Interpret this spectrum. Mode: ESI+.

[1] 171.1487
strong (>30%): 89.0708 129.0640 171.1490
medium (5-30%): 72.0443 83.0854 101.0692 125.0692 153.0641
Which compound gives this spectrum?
C9H19N2O+; most likely C9H18N2O as [M+H]+. No structure assigned. Retention 4.6 min.

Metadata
Source: Homo sapiens
Sample metadata: material: serum (reference material SRM 909c); method: LC-MS/MS positive, data-dependent MS2 setting IE2
Title: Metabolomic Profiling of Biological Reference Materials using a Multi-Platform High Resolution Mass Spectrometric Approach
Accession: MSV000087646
